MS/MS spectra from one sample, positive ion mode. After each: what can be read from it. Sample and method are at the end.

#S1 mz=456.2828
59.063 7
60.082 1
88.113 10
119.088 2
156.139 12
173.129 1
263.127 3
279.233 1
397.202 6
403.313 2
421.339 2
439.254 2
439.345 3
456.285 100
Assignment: Precursor loses NH3 to 439.254. Small ions: 88.113 C5H14N+, 60.082 C3H10N+. Elutes at 1.1 min.

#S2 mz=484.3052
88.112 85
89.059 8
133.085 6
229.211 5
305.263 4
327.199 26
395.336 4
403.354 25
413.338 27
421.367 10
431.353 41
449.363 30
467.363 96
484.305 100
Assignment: Small ions: 89.059 C4H9O2+, 88.112 C5H14N+. Elutes at 1.1 min.

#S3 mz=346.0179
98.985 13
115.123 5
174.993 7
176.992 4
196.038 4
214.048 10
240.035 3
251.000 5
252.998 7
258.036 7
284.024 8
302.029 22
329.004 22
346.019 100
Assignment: Precursor loses CO2 to 302.029. Small ions: 115.123 C6H15N2+. Elutes at 1.1 min.

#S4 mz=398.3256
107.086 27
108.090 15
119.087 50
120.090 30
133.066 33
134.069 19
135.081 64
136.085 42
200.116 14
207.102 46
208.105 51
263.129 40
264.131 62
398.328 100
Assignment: Ion formula probably C23H44NO4+. Elutes at 1.1 min.

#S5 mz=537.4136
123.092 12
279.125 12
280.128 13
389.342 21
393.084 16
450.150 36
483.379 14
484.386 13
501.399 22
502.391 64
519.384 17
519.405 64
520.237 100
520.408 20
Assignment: Precursor loses H2O to 519.405. Small ions: 123.092 C7H11N2+. Elutes at 1.2 min.

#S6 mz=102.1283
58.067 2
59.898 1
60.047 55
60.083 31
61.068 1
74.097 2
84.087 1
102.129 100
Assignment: Ion formula probably C6H16N+. Elutes at 1.2 min.

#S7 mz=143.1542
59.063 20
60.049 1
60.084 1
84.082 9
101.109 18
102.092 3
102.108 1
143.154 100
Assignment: Ion C8H19N2+, likely [M+H]+ of C8H18N2; structure open. Elutes at 1.2 min.

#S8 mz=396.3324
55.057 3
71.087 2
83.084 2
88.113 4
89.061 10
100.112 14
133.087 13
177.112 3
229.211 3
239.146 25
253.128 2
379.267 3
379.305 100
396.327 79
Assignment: Precursor loses NH3 to 379.305. Small ions: 100.112 C6H14N+. Elutes at 1.2 min.

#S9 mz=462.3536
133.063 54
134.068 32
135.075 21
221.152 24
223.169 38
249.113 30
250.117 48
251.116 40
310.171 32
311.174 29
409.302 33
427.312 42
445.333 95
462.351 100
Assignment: Not annotated. Elutes at 1.2 min.

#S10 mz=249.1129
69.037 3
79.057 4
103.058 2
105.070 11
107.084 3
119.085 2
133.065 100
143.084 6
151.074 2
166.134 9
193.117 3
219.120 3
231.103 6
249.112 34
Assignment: Ion formula probably C14H17O4+. A better scan would help confirm this. Elutes at 1.2 min.
Annotated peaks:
  m/z 249.112 C14H17O4+ precursor
  m/z 231.103 C14H15O3+
  m/z 133.065 C9H9O+
  m/z 105.070 C8H9+

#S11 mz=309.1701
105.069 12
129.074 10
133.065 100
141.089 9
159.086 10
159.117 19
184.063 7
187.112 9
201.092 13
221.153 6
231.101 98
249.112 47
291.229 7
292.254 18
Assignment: Ion C17H25O5+, likely [M+H]+ of C17H24O5; structure open. Elutes at 1.2 min.
Annotated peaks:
  m/z 249.112 C14H17O4+
  m/z 231.101 C14H15O3+
  m/z 221.153 C14H21O2+
  m/z 187.112 C13H15O+
  m/z 159.117 C12H15+
  m/z 133.065 C9H9O+
  m/z 105.069 C8H9+

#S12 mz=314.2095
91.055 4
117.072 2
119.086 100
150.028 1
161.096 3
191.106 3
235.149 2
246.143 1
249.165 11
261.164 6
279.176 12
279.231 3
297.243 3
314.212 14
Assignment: Ion C20H28NO2+, likely [M+NH4]+ of C20H24O2; structure open. Elutes at 1.3 min.
Annotated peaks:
  m/z 314.212 C20H28NO2+ precursor
  m/z 279.176 C20H23O+
  m/z 261.164 C20H21+
  m/z 249.165 C19H21+
  m/z 119.086 C9H11+

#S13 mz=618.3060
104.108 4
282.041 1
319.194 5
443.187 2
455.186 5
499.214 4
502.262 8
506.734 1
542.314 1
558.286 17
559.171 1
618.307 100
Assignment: Tentative formulas, best first: C36H44NO8+ (91% of fragment height). Precursor loses C2H4O2 to 558.286. Small ions: 104.108 C5H14NO+. Possible markers: 104.108 (choline). Elutes at 1.3 min.

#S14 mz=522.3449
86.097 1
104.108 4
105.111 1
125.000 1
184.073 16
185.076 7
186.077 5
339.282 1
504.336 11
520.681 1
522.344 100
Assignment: Precursor loses H2O to 504.336. Small ions: 104.108 C5H14NO+. Possible markers: 104.108 (choline). Elutes at 1.3 min.

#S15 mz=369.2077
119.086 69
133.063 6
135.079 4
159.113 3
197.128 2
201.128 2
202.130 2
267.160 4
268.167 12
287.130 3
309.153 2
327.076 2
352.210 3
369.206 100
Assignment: Ion formula probably C23H29O4+. A better scan would help confirm this. Elutes at 1.4 min.
Annotated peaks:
  m/z 369.206 C23H29O4+ precursor
  m/z 287.130 C17H19O4+
  m/z 267.160 C15H23O4+
  m/z 135.079 C9H11O+
  m/z 119.086 C9H11+

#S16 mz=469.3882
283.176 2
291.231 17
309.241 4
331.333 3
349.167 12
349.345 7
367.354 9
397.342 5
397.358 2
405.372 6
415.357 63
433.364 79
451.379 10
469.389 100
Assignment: Ion formula probably C28H53O5+. A better scan would help confirm this. Elutes at 1.5 min.

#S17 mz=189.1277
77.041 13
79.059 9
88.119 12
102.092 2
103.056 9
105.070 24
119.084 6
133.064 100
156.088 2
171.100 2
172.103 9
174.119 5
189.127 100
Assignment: Ion C13H17O+, likely [M+H]+ of C13H16O; structure open. A better scan would help confirm this. Elutes at 1.5 min.
Annotated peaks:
  m/z 189.127 C13H17O+ precursor
  m/z 133.064 C9H9O+
  m/z 105.070 C8H9+

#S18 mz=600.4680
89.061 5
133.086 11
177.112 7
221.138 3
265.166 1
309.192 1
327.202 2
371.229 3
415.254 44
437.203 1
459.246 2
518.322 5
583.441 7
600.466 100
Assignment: [M+NH4]+ of C30H62O10; a weak lead is Polidocanol, CCCCCCCCCCCCOCCOCCOCCOCCOCCOCCOCCOCCOCCO or something close to it. Elutes at 1.5 min.
Annotated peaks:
  m/z 600.466 C30H66NO10+ precursor
  m/z 583.441 C30H63O10+
  m/z 415.254 C18H39O10+
  m/z 371.229 C16H35O9+
  m/z 327.202 C14H31O8+
  m/z 221.138 C10H21O5+
  m/z 177.112 C8H17O4+
  m/z 133.086 C6H13O3+
Candidates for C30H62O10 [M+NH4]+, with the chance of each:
  Polidocanol, CCCCCCCCCCCCOCCOCCOCCOCCOCCOCCOCCOCCOCCO 66%
  CCCCCCCCCCC(C)OCCOCCOCCOCCOCCOCCOCCOCCOCCO (in silico) 3%
  other 31%

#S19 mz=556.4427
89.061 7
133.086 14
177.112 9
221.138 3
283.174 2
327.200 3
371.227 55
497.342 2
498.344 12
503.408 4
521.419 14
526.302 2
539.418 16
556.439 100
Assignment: [M+NH4]+ of C28H58O9; a weak lead is Octaethylene glycol monododecyl ether, CCCCCCCCCCCCOCCOCCOCCOCCOCCOCCOCCOCCO or something close to it. Elutes at 1.6 min.
Annotated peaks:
  m/z 556.439 C28H62NO9+ precursor
  m/z 539.418 C28H59O9+
  m/z 371.227 C16H35O9+
  m/z 327.200 C14H31O8+
  m/z 221.138 C10H21O5+
  m/z 177.112 C8H17O4+
  m/z 133.086 C6H13O3+
  m/z 89.061 C4H9O2+
Candidates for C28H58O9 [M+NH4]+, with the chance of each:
  Octaethylene glycol monododecyl ether, CCCCCCCCCCCCOCCOCCOCCOCCOCCOCCOCCOCCO 60%
  CCCCCCCCCCC(C)OCCOCCOCCOCCOCCOCCOCCOCCO (in silico) 3%
  other 37%

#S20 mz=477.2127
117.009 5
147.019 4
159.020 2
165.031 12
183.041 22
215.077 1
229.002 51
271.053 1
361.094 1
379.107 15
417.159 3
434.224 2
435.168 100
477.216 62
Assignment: Ion formula probably C22H39O7P2+. Elutes at 1.6 min.
Annotated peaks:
  m/z 477.216 C22H39O7P2+ precursor
  m/z 435.168 C19H33O7P2+
  m/z 379.107 C15H25O7P2+
  m/z 229.002 C5H11O6P2+
  m/z 165.031 C5H10O4P+

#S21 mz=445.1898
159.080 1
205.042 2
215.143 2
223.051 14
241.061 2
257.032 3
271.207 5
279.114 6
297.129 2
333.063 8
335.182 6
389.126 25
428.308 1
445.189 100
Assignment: Tentative formulas, best first: C22H29N4O4S+ (91% of fragment height). Precursor loses C4H8 to 389.126. Elutes at 1.6 min.

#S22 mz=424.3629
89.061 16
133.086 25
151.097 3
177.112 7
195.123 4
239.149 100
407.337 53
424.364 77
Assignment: [M+NH4]+ of C22H46O6; probably Laureth-5, CCCCCCCCCCCCOCCOCCOCCOCCOCCO or a near isomer. Likely class: Organooxygen compounds. Elutes at 1.7 min.
Annotated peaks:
  m/z 424.364 C22H50NO6+ precursor
  m/z 407.337 C22H47O6+
  m/z 239.149 C10H23O6+
Candidates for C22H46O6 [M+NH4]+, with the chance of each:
  Laureth-5, CCCCCCCCCCCCOCCOCCOCCOCCOCCO 78%
  CCCCCCCCCCC(C)OCCOCCOCCOCCOCCO 4%
  other 18%

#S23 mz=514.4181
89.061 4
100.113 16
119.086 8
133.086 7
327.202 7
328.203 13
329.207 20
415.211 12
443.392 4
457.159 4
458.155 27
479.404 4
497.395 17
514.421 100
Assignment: Small ions: 119.086 C9H11+, 100.113 C6H14N+, 89.061 C4H9O2+. Elutes at 1.7 min.

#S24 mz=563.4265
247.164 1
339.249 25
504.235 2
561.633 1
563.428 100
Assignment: Ion formula probably C32H60NaO6+. Another ion of the same compound would help confirm this. Elutes at 1.7 min.
Annotated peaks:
  m/z 563.428 C32H60NaO6+ precursor
  m/z 339.249 C18H36NaO4+

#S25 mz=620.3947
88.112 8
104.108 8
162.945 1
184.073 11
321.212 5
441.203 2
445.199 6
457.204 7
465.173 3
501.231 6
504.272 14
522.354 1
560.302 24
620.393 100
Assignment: Ion formula probably C31H59NO9P+. Elutes at 1.8 min.

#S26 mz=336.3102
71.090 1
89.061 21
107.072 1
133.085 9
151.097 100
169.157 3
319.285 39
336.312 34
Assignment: [M+NH4]+ of C18H38O4; probably Triethylene Glycol Monododecyl Ether, CCCCCCCCCCCCOCCOCCOCCO or a near isomer. Elutes at 1.8 min.
Annotated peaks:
  m/z 336.312 C18H42NO4+ precursor
  m/z 319.285 C18H39O4+
  m/z 151.097 C6H15O4+
Candidates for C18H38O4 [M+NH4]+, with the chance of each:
  Triethylene Glycol Monododecyl Ether, CCCCCCCCCCCCOCCOCCOCCO 80%
  2-[2-[2-(10-methylundecoxy)ethoxy]ethoxy]ethanol, CC(C)CCCCCCCCCOCCOCCOCCO 3%
  other 17%

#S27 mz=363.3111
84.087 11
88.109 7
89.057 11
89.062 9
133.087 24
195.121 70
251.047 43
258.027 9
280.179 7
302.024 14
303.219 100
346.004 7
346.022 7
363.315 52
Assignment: Ion formula C20H43O5+; adduct and structure open. A better scan would help confirm this. Elutes at 1.8 min.

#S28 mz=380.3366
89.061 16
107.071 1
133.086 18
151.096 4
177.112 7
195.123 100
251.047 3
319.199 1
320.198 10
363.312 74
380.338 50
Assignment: [M+NH4]+ of C20H42O5; probably 3,6,9,12-Tetraoxatetracosan-1-ol, CCCCCCCCCCCCOCCOCCOCCOCCO or a near isomer. Elutes at 1.8 min.
Annotated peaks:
  m/z 380.338 C20H46NO5+ precursor
  m/z 363.312 C20H43O5+
  m/z 195.123 C8H19O5+
Candidates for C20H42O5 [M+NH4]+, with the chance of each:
  3,6,9,12-Tetraoxatetracosan-1-ol, CCCCCCCCCCCCOCCOCCOCCOCCO 79%
  2-[2-[2-[2-(3-methylundecoxy)ethoxy]ethoxy]ethoxy]ethanol, CCCCCCCCC(C)CCOCCOCCOCCOCCO 4%
  other 17%

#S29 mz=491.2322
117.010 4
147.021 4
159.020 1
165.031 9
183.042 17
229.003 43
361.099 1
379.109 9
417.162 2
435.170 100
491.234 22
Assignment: Ion formula probably C23H41O7P2+. Elutes at 1.8 min.
Annotated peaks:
  m/z 491.234 C23H41O7P2+ precursor
  m/z 435.170 C19H33O7P2+
  m/z 379.109 C15H25O7P2+
  m/z 229.003 C5H11O6P2+
  m/z 165.031 C5H10O4P+

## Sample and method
Source: Homo sapiens
Study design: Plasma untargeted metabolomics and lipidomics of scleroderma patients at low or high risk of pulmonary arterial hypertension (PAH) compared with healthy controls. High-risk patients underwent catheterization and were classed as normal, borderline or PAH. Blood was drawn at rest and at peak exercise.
Treatment: rest
Material: plasma
Clinical group: healthy control
Method: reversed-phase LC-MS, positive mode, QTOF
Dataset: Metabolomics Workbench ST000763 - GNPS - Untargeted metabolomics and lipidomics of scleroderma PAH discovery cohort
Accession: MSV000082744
